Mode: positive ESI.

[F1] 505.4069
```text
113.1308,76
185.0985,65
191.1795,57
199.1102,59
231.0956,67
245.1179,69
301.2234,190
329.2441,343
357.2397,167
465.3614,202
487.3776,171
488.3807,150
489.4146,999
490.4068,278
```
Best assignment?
Losses from the precursor: NH3 to 488.3807. Low-mass fragments fit 113.1308 C8H17+. Formula candidates: C29H53N4O3+, score 0.20. Retention 15.8 min.

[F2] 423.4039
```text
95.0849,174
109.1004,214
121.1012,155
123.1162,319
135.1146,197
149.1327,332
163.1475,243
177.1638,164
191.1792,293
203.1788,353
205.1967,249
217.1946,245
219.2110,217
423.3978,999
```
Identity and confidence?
Ion formula probably C31H51+. Retention 15.9 min.
Fragment ions: m/z 423.3978 C31H51+ precursor; m/z 219.2110 C16H27+; m/z 217.1946 C16H25+; m/z 205.1967 C15H25+; m/z 203.1788 C15H23+; m/z 191.1792 C14H23+; m/z 177.1638 C13H21+; m/z 163.1475 C12H19+; m/z 149.1327 C11H17+; m/z 123.1162 C9H15+; m/z 121.1012 C9H13+; m/z 109.1004 C8H13+; m/z 95.0849 C7H11+

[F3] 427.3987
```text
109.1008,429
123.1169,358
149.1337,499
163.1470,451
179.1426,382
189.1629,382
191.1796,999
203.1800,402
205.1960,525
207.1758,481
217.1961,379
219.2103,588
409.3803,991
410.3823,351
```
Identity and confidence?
Ion C30H51O+, likely [M+H]+ of C30H50O; structure open. This scan alone may not settle the call. Retention 15.8 min.
Fragment ions: m/z 409.3803 C30H49+; m/z 219.2103 C16H27+; m/z 217.1961 C16H25+; m/z 207.1758 C14H23O+; m/z 205.1960 C15H25+; m/z 203.1800 C15H23+; m/z 191.1796 C14H23+; m/z 189.1629 C14H21+; m/z 179.1426 C12H19O+; m/z 163.1470 C12H19+; m/z 149.1337 C11H17+; m/z 123.1169 C9H15+; m/z 109.1008 C8H13+
Possible structures for C30H50O [M+H]+ (probability): 3-Epilupeol, C=C(C)C1CCC2(C)CCC3(C)C(CCC4C5(C)CCC(O)C(C)(C)C5CCC43C)C12, p=0.14; Simiarenol, CC(C)C1CCC2C1(C)CCC1(C)C3CC=C4C(CCC(O)C4(C)C)C3(C)CCC21C, p=0.07; Isoarborinol, CC(C)C1CCC2C1(C)CCC1(C)C3CCC4C(C)(CCC(O)C4(C)C)C3=CCC21C, p=0.05; Hancockinol, CC(C)C1CCC2(C)CCC3(C)C4CC=C5C(CCC(O)C5(C)C)C4(C)CCC3(C)C12, p=0.04; Germanicol, CC1(C)C=C2C3CCC4C5(C)CCC(O)C(C)(C)C5CCC4(C)C3(C)CCC2(C)CC1, p=0.04; not listed, p=0.66

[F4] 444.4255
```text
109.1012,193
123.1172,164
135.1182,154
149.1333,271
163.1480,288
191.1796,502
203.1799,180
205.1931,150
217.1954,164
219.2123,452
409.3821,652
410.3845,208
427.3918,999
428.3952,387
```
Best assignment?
Low-mass fragments fit 149.1333 C11H17+, 135.1182 C10H15+, 123.1172 C9H15+. Retention 15.9 min.

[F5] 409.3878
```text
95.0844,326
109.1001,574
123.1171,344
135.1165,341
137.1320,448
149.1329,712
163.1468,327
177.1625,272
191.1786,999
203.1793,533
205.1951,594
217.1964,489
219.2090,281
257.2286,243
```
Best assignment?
Ion formula probably C30H49+. This scan alone may not settle the call. Retention 15.9 min.
Fragment ions: m/z 257.2286 C19H29+; m/z 219.2090 C16H27+; m/z 217.1964 C16H25+; m/z 205.1951 C15H25+; m/z 203.1793 C15H23+; m/z 191.1786 C14H23+; m/z 177.1625 C13H21+; m/z 163.1468 C12H19+; m/z 149.1329 C11H17+; m/z 137.1320 C10H17+; m/z 135.1165 C10H15+; m/z 123.1171 C9H15+; m/z 109.1001 C8H13+; m/z 95.0844 C7H11+

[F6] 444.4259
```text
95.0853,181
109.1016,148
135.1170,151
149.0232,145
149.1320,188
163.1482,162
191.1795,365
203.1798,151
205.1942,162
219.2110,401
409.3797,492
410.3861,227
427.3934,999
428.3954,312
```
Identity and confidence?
Low-mass fragments fit 109.1016 C8H13+. Retention 15.9 min.

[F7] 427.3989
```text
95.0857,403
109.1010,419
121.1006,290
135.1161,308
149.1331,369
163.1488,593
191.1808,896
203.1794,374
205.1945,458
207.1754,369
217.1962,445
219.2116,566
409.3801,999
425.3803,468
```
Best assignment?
Ion C30H51O+, likely [M+H]+ of C30H50O; structure open. Likely class: Prenol lipids. Retention 15.8 min.
Fragment ions: m/z 409.3801 C30H49+; m/z 219.2116 C16H27+; m/z 217.1962 C16H25+; m/z 207.1754 C14H23O+; m/z 205.1945 C15H25+; m/z 203.1794 C15H23+; m/z 191.1808 C14H23+; m/z 163.1488 C12H19+; m/z 149.1331 C11H17+; m/z 135.1161 C10H15+; m/z 121.1006 C9H13+; m/z 109.1010 C8H13+; m/z 95.0857 C7H11+

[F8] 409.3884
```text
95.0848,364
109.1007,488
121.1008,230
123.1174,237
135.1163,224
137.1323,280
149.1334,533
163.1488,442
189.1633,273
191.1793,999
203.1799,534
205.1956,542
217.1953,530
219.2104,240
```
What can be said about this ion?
The ion at 205.1956 would be the monomer if this is a proton-bound dimer. Low-mass fragments fit 163.1488 C12H19+, 149.1334 C11H17+, 123.1174 C9H15+. Retention 15.9 min.

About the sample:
Organism: Euphorbia abdelkuri
Mass spectrometer: Maxis II q-TOF
Preparation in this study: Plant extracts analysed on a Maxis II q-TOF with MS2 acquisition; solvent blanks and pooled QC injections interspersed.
Project: Various plant parts
